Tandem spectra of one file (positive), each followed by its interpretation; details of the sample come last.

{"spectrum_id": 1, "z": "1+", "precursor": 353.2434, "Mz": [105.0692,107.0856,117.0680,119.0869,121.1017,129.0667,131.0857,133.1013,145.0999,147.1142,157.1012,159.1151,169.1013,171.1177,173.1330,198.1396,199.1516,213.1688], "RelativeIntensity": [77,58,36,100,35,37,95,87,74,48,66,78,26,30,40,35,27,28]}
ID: Low-mass fragments fit 173.1330 C13H17+, 157.1012 C12H13+, 133.1013 C10H13+, 131.0857 C10H11+, 107.0856 C8H11+. RT = 29.4 min

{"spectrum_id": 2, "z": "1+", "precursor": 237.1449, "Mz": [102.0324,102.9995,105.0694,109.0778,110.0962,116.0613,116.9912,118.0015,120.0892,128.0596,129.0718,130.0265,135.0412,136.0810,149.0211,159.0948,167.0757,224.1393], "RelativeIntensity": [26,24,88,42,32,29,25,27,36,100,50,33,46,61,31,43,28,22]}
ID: Unassigned. RT = 29.7 min

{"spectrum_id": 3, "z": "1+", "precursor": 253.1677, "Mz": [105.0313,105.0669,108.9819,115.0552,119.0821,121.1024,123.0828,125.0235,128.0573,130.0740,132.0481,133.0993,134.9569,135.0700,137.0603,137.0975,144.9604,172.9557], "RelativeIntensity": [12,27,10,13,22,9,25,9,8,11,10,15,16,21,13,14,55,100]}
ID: Low-mass fragments fit 119.0821 C4H11N2O2+. RT = 29.6 min

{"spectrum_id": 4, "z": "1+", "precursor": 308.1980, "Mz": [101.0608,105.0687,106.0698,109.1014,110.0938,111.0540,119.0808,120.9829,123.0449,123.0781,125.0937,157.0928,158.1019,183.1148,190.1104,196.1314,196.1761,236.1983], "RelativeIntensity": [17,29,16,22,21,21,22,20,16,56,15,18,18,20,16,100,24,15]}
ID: Low-mass fragments fit 109.1014 C8H13+. RT = 29.5 min

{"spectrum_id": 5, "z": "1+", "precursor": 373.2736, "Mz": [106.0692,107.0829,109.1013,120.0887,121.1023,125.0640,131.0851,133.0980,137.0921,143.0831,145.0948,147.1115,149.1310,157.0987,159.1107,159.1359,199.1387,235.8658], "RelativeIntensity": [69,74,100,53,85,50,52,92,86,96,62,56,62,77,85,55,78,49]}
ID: Ion formula probably C24H37O3+. Much of the strong signal is not assigned to this ion. RT = 29.7 min

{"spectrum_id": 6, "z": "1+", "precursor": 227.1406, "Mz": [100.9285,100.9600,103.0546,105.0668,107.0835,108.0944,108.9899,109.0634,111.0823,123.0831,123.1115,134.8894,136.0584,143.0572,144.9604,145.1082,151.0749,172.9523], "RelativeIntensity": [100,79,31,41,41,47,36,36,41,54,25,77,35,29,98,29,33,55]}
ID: Low-mass fragments fit 103.0546 C8H7+. RT = 29.5 min

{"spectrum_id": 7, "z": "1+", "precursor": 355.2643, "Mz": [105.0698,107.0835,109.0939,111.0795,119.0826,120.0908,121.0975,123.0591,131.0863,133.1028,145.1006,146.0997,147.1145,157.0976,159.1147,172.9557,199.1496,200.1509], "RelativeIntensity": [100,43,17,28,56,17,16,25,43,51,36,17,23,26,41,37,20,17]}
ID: Ion formula probably C24H35O2+. A better scan would help confirm this. Much of the strong signal is not assigned to this ion. RT = 29.3 min

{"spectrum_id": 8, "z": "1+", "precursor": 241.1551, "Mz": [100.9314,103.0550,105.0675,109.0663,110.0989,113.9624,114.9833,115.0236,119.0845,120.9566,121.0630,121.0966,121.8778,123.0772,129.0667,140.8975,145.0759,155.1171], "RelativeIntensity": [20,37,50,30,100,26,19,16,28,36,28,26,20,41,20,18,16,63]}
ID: Ion formula probably C12H21N2O3+. A better scan would help confirm this. Much of the strong signal is not assigned to this ion. RT = 29.4 min

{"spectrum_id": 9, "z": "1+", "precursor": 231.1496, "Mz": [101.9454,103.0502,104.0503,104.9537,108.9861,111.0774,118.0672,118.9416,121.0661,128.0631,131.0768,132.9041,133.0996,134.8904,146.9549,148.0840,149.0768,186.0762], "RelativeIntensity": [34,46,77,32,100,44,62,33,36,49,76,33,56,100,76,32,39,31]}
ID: No annotation. RT = 29.5 min

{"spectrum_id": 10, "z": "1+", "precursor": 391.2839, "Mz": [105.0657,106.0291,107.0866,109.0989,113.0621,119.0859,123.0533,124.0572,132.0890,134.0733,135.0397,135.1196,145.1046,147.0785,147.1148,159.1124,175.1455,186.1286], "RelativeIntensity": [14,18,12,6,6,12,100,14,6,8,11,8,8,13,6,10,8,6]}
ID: Ion formula probably C24H39O4+. A better scan would help confirm this. Much of the strong signal is not assigned to this ion. RT = 29.3 min

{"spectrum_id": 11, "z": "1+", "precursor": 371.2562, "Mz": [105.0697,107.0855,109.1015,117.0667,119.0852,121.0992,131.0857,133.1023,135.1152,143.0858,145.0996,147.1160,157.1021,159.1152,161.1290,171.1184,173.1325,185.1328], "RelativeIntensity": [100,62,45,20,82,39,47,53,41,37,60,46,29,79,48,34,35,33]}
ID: Low-mass fragments fit 161.1290 C7H17N2O2+, 131.0857 C10H11+, 109.1015 C8H13+, 107.0855 C8H11+, 105.0697 C8H9+. RT = 29.3 min

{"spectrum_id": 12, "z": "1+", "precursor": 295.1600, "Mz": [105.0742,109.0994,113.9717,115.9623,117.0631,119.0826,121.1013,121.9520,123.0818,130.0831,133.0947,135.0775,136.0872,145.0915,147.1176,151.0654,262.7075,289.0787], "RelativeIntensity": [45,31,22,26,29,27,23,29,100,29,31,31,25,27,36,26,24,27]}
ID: Low-mass fragments fit 136.0872 C7H10N3+. RT = 29.4 min

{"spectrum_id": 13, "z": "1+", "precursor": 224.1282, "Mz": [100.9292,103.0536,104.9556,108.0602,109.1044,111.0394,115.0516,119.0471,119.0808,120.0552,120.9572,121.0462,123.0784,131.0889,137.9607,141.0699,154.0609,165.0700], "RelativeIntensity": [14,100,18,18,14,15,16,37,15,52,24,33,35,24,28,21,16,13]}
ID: Ion formula probably C12H18NO3+. Much of the strong signal is not assigned to this ion. RT = 29.7 min

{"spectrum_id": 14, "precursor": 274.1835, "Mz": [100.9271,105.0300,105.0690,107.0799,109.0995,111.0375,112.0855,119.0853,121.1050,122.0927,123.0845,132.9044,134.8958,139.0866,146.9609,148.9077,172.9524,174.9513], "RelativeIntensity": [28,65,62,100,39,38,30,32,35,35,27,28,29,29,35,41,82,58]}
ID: Not annotated. RT = 29.9 min

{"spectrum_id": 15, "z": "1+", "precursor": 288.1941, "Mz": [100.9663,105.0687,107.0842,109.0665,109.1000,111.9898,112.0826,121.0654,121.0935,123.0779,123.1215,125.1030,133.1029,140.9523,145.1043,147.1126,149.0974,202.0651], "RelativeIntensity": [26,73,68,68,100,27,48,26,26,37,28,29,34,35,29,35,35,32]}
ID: No annotation. RT = 29.6 min

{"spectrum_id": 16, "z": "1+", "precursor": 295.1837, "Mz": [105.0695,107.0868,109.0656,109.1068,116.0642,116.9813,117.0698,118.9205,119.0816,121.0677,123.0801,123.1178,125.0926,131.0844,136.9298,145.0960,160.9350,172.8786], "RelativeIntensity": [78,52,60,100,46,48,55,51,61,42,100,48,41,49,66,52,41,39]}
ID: Low-mass fragments fit 117.0698 C9H9+. RT = 29.9 min

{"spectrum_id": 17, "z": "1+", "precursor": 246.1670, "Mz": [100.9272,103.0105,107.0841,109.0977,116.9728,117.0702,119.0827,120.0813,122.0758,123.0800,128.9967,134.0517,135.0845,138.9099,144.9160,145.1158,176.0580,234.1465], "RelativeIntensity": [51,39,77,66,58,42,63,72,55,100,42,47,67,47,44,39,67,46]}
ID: No confident match or formula. RT = 29.9 min

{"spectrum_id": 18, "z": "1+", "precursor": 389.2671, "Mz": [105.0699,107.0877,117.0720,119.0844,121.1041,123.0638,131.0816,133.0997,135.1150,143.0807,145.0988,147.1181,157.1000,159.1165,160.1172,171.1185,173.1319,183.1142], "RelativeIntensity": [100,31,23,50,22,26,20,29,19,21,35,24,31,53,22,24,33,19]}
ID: Low-mass fragments fit 131.0816 C5H11N2O2+, 105.0699 C8H9+. RT = 29.5 min

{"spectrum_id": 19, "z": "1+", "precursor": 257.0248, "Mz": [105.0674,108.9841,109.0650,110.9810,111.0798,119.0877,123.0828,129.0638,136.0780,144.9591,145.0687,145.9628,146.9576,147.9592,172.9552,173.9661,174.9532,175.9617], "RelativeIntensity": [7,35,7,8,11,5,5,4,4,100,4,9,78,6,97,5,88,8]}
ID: Reads as inorganic or metal-containing ion. RT = 29.3 min

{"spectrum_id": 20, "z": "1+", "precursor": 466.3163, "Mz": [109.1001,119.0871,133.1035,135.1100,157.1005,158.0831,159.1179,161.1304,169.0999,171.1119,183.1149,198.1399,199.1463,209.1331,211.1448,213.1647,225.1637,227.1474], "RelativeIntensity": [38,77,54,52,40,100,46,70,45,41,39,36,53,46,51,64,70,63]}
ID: Composition C26H44NO6+; not identified further. Much of the strong signal is not assigned to this ion. RT = 29.5 min

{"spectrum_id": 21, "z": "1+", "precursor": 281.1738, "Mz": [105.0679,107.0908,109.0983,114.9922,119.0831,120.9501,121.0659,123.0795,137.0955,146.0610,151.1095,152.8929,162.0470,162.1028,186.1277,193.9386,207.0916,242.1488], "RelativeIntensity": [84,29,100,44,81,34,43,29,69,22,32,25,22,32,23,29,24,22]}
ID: Low-mass fragments fit 162.1028 C9H12N3+. RT = 29.8 min

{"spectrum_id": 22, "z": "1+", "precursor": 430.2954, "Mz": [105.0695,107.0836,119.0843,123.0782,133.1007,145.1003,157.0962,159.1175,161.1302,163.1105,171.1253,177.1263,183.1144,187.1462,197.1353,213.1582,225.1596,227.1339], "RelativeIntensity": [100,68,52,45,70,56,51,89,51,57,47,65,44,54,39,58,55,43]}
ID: Composition C26H40NO4+; not identified further. Much of the strong signal is not assigned to this ion. RT = 29.5 min

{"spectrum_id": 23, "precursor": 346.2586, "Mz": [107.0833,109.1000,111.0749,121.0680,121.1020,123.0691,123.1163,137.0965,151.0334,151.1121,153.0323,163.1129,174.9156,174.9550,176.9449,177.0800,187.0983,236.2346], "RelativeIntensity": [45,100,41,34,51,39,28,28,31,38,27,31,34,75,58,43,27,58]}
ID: Low-mass fragments fit 137.0965 C9H13O+. RT = 29.8 min

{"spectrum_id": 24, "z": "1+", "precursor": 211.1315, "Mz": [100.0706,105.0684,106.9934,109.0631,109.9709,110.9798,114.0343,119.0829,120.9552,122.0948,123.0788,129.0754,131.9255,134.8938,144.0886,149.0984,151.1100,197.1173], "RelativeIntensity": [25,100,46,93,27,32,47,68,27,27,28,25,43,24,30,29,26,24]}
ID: Losses from the precursor: C2H4O2 to 151.1100. RT = 29.6 min

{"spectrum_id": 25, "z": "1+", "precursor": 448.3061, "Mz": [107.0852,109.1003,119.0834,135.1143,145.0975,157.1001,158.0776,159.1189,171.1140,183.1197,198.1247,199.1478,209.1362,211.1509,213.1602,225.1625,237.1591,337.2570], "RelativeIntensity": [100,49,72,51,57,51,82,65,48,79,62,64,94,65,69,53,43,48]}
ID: Composition C26H42NO5+; not identified further. Much of the strong signal is not assigned to this ion. RT = 29.6 min

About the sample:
Listed for the study as a whole: rat, mouse
Instrument: 6530 QTOF/MS
Preparation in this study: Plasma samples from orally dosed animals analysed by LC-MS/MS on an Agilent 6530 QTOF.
Time: 2 h
Material: plasma
Study: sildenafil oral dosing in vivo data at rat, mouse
